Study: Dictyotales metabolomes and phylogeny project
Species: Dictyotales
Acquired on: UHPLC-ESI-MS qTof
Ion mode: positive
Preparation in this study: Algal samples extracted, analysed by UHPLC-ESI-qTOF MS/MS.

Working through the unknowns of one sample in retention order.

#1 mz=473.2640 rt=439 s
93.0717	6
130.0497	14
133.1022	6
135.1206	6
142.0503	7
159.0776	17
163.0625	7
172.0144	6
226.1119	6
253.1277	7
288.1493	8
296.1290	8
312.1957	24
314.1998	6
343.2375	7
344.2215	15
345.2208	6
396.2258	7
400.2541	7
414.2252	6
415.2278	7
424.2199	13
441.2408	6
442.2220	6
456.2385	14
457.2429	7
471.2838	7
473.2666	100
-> Precursor loses NH3 to 456.2385, CH5N to 442.2220, C5H7NO3 to 344.2215. Low-mass fragments fit 142.0503 C6H8NO3+, 130.0497 C5H8NO3+.

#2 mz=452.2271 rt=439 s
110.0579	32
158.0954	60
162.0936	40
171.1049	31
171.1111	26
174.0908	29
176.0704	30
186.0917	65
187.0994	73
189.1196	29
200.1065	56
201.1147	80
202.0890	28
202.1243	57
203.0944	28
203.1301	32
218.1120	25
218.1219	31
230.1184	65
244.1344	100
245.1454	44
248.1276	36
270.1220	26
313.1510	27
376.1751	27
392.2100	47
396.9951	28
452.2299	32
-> C23H34NO8+; most likely C23H33NO8 as [M+H]+. No structure assigned. Estimated probability 0.86.
Candidates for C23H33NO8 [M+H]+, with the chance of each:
  Sanfetrinem cilexetil, COC1CCCC2C1=C(C(=O)OC(C)OC(=O)OC1CCCCC1)N1C(=O)C(C(C)O)C21 (50%)
  COc1ccc(C2OCC3OC(OC4C(O)CNC24)C(OC(=O)CCC(C)C)C3O)cc1 (5%)
  none of these (45%)
Assigned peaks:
  452.2299: C23H34NO8+ (precursor)
  376.1751: C20H26NO6+ loss of C3H8O2
  313.1510: C15H23NO6+•
  248.1276: C14H18NO3+
  244.1344: C15H18NO2+
  230.1184: C14H16NO2+
  203.1301: C13H17NO+•
  203.0944: C12H13NO2+•
  201.1147: C13H15NO+•
  200.1065: C13H14NO+
  187.0994: C12H13NO+•
  186.0917: C12H12NO+
  176.0704: C10H10NO2+
  174.0908: C11H12NO+
  171.1049: C12H13N+•

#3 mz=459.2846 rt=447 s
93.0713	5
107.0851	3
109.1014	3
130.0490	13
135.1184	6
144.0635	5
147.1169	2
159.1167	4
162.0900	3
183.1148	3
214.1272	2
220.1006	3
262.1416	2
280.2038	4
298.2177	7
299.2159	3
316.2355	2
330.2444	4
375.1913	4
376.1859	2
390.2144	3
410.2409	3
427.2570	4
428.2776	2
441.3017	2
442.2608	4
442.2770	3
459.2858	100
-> Tentative composition C26H39N2O5+. Estimated probability 0.72.
Assigned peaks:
  459.2858: C26H39N2O5+ (precursor)
  442.2608: C26H36NO5+ loss of NH3
  427.2570: C25H35N2O4+ loss of CH4O
  390.2144: C21H30N2O5+•
  375.1913: C20H27N2O5+ loss of C6H12
  330.2444: C21H32NO2+
  298.2177: C20H28NO+
  280.2038: C17H28O3+•
  220.1006: C15H12N2+•
  159.1167: C12H15+
  147.1169: C11H15+
  130.0490: C5H8NO3+
  109.1014: C8H13+
  107.0851: C8H11+

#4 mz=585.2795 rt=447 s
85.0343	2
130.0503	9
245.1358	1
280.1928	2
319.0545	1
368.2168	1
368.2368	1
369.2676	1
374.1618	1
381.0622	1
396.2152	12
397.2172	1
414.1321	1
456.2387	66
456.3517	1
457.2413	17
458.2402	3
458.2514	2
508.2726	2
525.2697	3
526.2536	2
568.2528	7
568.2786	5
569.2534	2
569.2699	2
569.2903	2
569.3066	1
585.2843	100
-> Precursor loses NH3 to 568.2528, C5H7NO3 to 456.2387. Tentative formulas, best first: C31H41N2O9+ (81% of fragment height); C29H42N2NaO9+ (84% of fragment height). Assuming C31H41N2O9+: fragment formulas: 568.2528 C31H38NO9+, 456.2387 C26H34NO6+, 396.2152 C24H30NO4+, 130.0503 C5H8NO3+.

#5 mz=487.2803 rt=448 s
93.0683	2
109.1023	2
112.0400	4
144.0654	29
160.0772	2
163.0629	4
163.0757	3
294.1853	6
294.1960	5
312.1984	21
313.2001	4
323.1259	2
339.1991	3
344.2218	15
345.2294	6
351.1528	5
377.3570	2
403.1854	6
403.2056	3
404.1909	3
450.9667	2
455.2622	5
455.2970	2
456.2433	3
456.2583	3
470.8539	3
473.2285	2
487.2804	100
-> Low-mass fragments fit 144.0654 C6H10NO3+, 112.0400 C5H6NO2+.

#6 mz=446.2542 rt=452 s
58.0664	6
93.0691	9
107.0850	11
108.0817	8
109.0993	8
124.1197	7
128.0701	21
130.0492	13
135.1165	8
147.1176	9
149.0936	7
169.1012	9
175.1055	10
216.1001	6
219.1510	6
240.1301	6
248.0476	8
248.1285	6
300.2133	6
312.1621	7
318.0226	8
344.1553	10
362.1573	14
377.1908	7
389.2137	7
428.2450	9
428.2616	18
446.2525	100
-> Precursor loses H2O to 428.2450. Low-mass fragments fit 169.1012 C13H13+, 147.1176 C11H15+, 135.1165 C10H15+, 130.0492 C5H8NO3+, 107.0850 C8H11+, 93.0691 C7H9+.

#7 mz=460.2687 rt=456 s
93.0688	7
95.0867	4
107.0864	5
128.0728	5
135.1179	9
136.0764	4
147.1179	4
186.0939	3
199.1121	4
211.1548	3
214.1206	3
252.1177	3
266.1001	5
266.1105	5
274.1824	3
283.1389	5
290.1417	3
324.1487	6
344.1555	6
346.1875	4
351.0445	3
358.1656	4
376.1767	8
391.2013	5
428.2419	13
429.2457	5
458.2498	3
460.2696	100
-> Tentative composition C26H38NO6+.

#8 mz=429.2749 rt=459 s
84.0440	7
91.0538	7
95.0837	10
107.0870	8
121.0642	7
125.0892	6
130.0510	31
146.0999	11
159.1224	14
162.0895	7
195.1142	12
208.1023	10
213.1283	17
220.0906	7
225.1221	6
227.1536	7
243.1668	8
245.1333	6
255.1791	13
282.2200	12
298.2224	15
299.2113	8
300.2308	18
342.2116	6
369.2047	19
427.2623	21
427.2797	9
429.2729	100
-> Tentative composition C25H37N2O4+. Another ion of the same compound would help confirm this.

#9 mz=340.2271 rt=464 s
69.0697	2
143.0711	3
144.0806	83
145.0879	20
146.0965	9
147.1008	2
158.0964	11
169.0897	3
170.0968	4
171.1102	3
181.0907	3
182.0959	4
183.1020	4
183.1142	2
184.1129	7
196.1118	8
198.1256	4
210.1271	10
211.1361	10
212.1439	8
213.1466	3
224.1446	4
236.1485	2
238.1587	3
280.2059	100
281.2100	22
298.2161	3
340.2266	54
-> C22H30NO2+; most likely C22H29NO2 as [M+H]+. No structure assigned. Estimated probability 0.74.
Assigned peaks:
  340.2266: C22H30NO2+ (precursor)
  280.2059: C20H26N+ loss of C2H4O2
  224.1446: C16H18N+
  212.1439: C15H18N+
  210.1271: C15H16N+
  196.1118: C14H14N+
  184.1129: C13H14N+
  182.0959: C13H12N+
  158.0964: C11H12N+
  146.0965: C10H12N+
  145.0879: C10H11N+•
  144.0806: C10H10N+

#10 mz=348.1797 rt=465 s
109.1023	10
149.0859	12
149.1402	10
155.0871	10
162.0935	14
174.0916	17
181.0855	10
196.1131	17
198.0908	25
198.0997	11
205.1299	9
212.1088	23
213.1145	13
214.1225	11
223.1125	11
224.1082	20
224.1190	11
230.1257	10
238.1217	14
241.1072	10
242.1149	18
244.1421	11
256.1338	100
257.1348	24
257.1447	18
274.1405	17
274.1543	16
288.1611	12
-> Tentative composition C19H26NO5+. Estimated probability 0.78.
Assigned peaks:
  256.1338: C16H18NO2+ loss of C3H8O3
  242.1149: C12H18O5+•
  241.1072: C12H17O5+
  238.1217: C16H16NO+
  224.1190: C16H16O+•
  223.1125: C16H15O+
  214.1225: C14H16NO+
  213.1145: C14H15NO+•
  198.0908: C13H12NO+
  196.1131: C14H14N+
  181.0855: C10H13O3+
  174.0916: C11H12NO+

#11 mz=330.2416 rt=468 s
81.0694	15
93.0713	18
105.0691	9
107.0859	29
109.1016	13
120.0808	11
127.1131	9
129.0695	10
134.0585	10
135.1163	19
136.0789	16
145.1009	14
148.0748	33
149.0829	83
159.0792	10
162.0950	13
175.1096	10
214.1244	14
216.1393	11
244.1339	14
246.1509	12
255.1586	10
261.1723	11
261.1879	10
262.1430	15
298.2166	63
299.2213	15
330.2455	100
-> Precursor loses CH4O to 298.2166. Tentative formulas, best first: C21H32NO2+ (69% of fragment height). The first would be C21H31NO2 as [M+H]+. Assuming C21H32NO2+: fragments: 298.2166 C20H28NO+, 244.1339 C15H18NO2+, 216.1393 C14H18NO+, 148.0748 C9H10NO+, 145.1009 C11H13+, 135.1163 C10H15+, 129.0695 C10H9+, 120.0808 C8H10N+, 109.1016 C8H13+, 107.0859 C8H11+, 105.0691 C8H9+, 81.0694 C6H9+.

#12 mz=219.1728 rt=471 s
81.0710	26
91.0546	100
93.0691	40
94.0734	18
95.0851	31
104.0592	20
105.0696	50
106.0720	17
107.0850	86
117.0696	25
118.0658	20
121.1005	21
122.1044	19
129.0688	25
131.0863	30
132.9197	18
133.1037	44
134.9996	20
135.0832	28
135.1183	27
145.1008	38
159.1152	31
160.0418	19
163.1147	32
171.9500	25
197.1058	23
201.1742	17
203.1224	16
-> Ion formula C15H23O+; adduct and structure open. Some main peaks are unassigned, so the spectrum may be mixed.

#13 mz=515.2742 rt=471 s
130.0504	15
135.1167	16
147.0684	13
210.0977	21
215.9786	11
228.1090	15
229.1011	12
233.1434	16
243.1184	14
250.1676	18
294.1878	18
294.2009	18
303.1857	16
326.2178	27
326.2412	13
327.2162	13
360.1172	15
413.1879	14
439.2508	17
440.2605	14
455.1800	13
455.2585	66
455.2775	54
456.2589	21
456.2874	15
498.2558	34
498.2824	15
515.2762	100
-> Low-mass fragments fit 135.1167 C10H15+, 130.0504 C5H8NO3+.

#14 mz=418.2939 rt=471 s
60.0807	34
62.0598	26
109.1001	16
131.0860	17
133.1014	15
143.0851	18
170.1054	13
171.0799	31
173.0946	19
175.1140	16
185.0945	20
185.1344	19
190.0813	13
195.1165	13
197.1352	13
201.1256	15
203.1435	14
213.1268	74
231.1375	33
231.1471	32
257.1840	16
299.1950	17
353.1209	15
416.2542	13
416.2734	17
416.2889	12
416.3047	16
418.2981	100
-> Low-mass fragments fit 143.0851 C11H11+, 133.1014 C10H13+, 131.0860 C10H11+, 62.0598 C2H8NO+, 60.0807 C3H10N+.

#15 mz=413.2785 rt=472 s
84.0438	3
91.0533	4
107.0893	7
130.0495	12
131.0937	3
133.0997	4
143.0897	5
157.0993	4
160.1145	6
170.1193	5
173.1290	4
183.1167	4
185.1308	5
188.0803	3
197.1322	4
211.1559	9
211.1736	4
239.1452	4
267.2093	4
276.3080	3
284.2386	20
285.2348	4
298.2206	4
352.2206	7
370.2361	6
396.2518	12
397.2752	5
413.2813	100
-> Tentative composition C25H37N2O3+.

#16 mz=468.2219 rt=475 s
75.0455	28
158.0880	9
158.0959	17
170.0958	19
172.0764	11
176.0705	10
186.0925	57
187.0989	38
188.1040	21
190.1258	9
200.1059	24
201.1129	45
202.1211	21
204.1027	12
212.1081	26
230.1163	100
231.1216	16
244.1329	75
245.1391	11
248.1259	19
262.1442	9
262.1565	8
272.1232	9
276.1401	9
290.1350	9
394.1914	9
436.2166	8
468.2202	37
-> Low-mass fragments fit 170.0958 C12H12N+, 158.0959 C11H12N+.

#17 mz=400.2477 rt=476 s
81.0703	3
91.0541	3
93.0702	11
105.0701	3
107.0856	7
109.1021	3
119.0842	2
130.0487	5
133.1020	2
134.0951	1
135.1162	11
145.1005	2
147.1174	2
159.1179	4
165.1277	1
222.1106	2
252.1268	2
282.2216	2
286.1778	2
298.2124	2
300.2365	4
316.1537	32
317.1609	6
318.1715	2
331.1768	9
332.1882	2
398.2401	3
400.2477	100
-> Low-mass fragments fit 147.1174 C11H15+, 145.1005 C11H13+, 135.1162 C10H15+, 133.1020 C10H13+, 109.1021 C8H13+, 107.0856 C8H11+, 105.0701 C8H9+, 93.0702 C7H9+, 91.0541 C7H7+, 81.0703 C6H9+.

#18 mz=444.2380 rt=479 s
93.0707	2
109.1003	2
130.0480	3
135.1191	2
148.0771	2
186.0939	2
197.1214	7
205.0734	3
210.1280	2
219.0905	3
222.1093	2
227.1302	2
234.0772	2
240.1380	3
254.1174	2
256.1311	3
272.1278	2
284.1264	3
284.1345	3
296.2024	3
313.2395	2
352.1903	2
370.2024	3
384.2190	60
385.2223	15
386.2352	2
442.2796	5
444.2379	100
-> Tentative composition C25H34NO6+. Estimated probability 0.72.
Assigned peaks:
  444.2379: C25H34NO6+ (precursor)
  384.2190: C23H30NO4+ loss of C2H4O2
  370.2024: C22H28NO4+ loss of C3H6O2
  352.1903: C22H26NO3+ loss of C3H8O3
  296.2024: C20H26NO+
  240.1380: C16H18NO+

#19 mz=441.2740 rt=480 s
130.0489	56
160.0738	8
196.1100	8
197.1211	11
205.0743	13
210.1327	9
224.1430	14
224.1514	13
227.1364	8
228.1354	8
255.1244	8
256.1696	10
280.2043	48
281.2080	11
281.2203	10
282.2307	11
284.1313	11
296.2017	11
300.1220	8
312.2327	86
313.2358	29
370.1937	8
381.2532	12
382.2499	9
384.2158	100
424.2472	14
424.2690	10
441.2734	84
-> Tentative composition C26H37N2O4+. Estimated probability 0.66.
Assigned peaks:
  441.2734: C26H37N2O4+ (precursor)
  424.2472: C26H34NO4+ loss of NH3
  384.2158: C23H30NO4+ loss of C3H7N
  381.2532: C24H33N2O2+ loss of C2H4O2
  312.2327: C21H30NO+
  300.1220: C17H18NO4+
  296.2017: C20H26NO+
  280.2043: C20H26N+
  256.1696: C17H22NO+
  224.1514: C12H20N2O2+•
  224.1430: C16H18N+
  205.0743: C11H11NO3+•
  130.0489: C5H8NO3+
